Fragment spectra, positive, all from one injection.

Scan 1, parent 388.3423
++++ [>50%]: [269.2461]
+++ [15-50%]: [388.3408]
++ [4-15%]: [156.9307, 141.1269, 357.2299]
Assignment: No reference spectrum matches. Ranked ion formulas (unconfirmed): C22H46NO4+ (44% of fragment height). RT 15.7 min.

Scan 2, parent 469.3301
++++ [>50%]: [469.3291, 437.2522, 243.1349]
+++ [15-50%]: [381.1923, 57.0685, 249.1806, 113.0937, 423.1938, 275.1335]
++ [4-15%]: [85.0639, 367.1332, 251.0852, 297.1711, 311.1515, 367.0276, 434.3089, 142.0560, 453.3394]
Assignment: Best ion formula, uncertain: C30H45O4+. Some main peaks are unassigned, so the spectrum may be mixed. RT 14.9 min.

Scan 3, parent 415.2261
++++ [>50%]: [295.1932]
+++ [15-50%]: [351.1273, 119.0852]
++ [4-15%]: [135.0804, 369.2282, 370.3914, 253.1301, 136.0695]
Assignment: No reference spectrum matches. Formula: undetermined. RT 15.3 min.

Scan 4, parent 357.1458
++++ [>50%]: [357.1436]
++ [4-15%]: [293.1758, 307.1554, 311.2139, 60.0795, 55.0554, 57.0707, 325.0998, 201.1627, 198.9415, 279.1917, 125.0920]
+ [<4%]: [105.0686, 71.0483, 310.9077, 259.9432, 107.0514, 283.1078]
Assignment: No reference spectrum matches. Formula: undetermined. RT 14.9 min.

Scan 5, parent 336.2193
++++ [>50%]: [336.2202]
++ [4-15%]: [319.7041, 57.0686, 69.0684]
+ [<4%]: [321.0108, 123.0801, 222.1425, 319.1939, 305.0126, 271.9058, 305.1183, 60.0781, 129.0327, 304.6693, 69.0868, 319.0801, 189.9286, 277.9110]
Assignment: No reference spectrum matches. Formula: undetermined. Losses from the precursor: NH3 to 319.1939. RT 15.2 min.

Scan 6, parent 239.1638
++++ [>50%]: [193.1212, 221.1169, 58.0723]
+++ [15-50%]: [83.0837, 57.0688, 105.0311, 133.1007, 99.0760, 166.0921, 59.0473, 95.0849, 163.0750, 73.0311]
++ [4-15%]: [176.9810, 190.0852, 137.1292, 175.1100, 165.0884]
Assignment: Best ion formula, uncertain: C14H23O3+. Some main peaks are unassigned, so the spectrum may be mixed. RT 14.8 min.

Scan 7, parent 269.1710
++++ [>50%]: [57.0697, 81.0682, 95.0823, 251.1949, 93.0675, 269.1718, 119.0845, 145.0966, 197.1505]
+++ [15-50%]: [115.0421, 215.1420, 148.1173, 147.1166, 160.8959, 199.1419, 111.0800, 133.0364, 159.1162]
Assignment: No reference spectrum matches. Formula: undetermined. RT 14.9 min.

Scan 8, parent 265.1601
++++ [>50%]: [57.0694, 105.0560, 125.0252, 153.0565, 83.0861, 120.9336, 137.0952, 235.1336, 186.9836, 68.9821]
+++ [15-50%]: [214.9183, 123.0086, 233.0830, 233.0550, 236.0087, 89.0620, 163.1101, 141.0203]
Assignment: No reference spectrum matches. Formula: undetermined. RT 14.7 min.

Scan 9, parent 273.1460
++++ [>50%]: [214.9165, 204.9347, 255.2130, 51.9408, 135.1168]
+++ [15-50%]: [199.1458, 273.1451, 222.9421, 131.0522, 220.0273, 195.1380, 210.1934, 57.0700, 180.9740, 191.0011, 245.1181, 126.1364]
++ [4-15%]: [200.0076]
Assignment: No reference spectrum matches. Formula: undetermined. Losses from the precursor: C2H2O3 to 199.1458. RT 15.2 min.

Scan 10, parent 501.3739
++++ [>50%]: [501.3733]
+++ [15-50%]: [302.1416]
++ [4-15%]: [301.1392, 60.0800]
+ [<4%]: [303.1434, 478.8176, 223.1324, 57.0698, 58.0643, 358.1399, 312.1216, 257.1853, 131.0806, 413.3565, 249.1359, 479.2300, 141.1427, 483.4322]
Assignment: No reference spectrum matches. Formula: undetermined. RT 15.9 min.

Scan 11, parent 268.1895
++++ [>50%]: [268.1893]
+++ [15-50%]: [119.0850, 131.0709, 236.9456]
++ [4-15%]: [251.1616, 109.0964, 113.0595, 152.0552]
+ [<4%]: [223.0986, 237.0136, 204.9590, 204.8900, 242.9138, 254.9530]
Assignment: The ion is C15H26NO3+. RT 13.6 min.

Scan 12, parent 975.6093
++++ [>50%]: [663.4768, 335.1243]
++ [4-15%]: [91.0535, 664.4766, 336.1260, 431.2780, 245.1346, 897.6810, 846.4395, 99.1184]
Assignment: [M+NH4]+ of C53H83NO14; probably 001, RAD, COC1CC2CCC(C)C(O)(O2)C(=O)C(=O)N2CCCCC2C(=O)OC(C(C)CC2CCC(OCCO)C(OC)C2)CC(=O)C(C)C=C(C)C(O)C(OC)C(=O)C(C)CC(C)C=CC=CC=C1C or a near isomer. Estimated probability 0.75. RT 15.7 min.
Ranked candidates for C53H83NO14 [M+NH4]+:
21% 001, RAD, COC1CC2CCC(C)C(O)(O2)C(=O)C(=O)N2CCCCC2C(=O)OC(C(C)CC2CCC(OCCO)C(OC)C2)CC(=O)C(C)C=C(C)C(O)C(OC)C(=O)C(C)CC(C)C=CC=CC=C1C
4% COC1CC(C)=CC(C)C(=O)CC(C(C)CC2CCC(OCCO)C(OC)C2)OC(=O)C2CCCC(O)N2C(=O)C(=O)C2(O)OC(CCC2C)CC(OC)C(C)=CC=CC=CC(C)CC(C)C1=O
4% COC1CC2CCC(C)C(=O)C(O)(O2)C(=O)N2CCCCC2C(=O)OC(C(C)CC2CCC(OCCO)C(OC)C2)CC(=O)C(C)C=C(C)C(O)C(OC)C(=O)C(C)CC(C)C=CC=CC=C1C
3% COC(CC1CCC(C)C(O)(C(=O)C(=O)N2CCCCC2C(=O)O)O1)C(C)=CC=CC=CC(C)CC(C)C(=O)C(OC)C(O)C(C)=CC(C)C(=O)C=CC(C)CC1CCC(OCCO)C(OC)C1
68% other
Assigned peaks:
m/z 91.0535 C7H7+
m/z 431.2780 C26H39O5+
m/z 664.4766 C38H66NO8+

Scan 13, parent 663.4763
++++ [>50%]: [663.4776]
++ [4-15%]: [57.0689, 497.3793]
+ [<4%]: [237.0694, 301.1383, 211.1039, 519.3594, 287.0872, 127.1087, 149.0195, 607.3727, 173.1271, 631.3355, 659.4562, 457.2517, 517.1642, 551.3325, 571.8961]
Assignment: Best ion formula, uncertain: C37H68NaO8+. Another ion of the same compound would help confirm this. Estimated probability 0.67. RT 15.8 min.
Assigned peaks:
m/z 57.0689 C4H9+
m/z 149.0195 C6H6NaO3+
m/z 663.4776 precursor

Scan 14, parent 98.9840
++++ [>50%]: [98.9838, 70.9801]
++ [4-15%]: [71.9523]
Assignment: Likely inorganic or metal-containing ion. Estimated probability 0.80. RT 14.5 min.

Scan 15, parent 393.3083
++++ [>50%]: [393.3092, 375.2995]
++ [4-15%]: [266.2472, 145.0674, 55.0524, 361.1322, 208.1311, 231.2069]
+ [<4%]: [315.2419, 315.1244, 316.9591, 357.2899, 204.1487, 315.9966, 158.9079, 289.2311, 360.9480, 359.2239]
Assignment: Best ion formula, uncertain: C23H41N2O3+. Estimated probability 0.57. RT 14.3 min.
Assigned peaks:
m/z 208.1311 C12H18NO2+
m/z 231.2069 C12H27N2O2+
m/z 266.2472 C17H32NO+
m/z 315.2419 C20H31N2O+ (C3H10O2 lost)
m/z 357.2899 C23H37N2O+ (2 H2O lost)
m/z 375.2995 C23H39N2O2+ (H2O lost)
m/z 393.3092 precursor

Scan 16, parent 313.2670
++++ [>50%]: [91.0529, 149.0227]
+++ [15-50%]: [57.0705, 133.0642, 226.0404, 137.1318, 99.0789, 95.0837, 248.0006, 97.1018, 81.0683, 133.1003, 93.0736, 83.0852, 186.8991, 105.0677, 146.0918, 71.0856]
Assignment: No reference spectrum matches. Formula: undetermined. RT 15.3 min.

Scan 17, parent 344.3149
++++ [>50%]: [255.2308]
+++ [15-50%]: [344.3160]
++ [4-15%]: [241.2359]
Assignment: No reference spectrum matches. Ranked ion formulas (unconfirmed): C20H42NO3+ (34% of fragment height). RT 15.3 min.

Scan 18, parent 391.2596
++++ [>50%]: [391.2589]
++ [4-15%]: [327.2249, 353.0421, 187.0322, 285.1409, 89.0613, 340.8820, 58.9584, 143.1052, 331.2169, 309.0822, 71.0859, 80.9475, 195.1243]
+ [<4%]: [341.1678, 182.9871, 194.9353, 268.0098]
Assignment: The ion is C25H36NaO2+. Another ion of the same compound would help confirm this. RT 15.1 min.

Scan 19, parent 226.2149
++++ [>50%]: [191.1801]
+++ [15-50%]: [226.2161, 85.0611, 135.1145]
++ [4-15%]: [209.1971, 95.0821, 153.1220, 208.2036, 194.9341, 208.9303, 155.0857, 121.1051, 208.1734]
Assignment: Best ion formula, uncertain: C14H28NO+. RT 14.7 min.

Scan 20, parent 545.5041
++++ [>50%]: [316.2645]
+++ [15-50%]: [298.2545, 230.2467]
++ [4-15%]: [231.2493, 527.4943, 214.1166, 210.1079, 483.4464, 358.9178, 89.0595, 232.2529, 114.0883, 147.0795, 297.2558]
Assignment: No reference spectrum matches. Formula: undetermined. Losses from the precursor: H2O to 527.4943. RT 14.0 min.

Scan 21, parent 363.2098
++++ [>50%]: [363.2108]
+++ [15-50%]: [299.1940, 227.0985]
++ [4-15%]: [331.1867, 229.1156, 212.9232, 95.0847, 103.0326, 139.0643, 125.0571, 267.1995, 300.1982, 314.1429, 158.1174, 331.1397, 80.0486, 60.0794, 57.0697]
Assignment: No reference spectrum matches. Formula: undetermined. Losses from the precursor: CH2O2 + H2O to 299.1940. RT 14.6 min.

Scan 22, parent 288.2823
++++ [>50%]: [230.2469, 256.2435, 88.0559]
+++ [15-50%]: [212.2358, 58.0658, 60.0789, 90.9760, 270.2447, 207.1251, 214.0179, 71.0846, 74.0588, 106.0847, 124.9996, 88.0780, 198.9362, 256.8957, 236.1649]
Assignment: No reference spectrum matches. Formula: undetermined. RT 14.0 min.

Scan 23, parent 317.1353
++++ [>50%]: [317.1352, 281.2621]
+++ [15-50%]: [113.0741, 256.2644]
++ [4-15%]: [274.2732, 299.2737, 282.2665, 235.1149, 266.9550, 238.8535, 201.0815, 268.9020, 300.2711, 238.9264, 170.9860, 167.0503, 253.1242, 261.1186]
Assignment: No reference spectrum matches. Formula: undetermined. RT 13.6 min.

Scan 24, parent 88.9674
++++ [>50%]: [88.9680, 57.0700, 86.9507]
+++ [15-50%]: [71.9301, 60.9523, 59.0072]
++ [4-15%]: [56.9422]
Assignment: Likely inorganic or metal-containing ion. This scan alone may not settle the call. Estimated probability 0.61. RT 14.5 min.

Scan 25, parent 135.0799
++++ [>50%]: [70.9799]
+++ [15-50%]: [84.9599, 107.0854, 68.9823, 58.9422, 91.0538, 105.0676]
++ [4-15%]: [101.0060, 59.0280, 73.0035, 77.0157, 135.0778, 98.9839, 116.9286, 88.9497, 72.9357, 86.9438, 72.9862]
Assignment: Ion C9H11O+, likely [M+H]+ of C9H10O; structure open. Some main peaks are unassigned, so the spectrum may be mixed. RT 14.2 min.

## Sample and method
Species: Mus musculus
MS platform: 6545 Q-TOF LC/MS
This injection: latitude and longitude as deposited: 40.00 N, 83.02 W; material: bronchoalveolar lavage fluid; health: ARDS model; treatment: sham (no EV treatment); extract: chloroform-methanol-water (1:3:1)
Dataset: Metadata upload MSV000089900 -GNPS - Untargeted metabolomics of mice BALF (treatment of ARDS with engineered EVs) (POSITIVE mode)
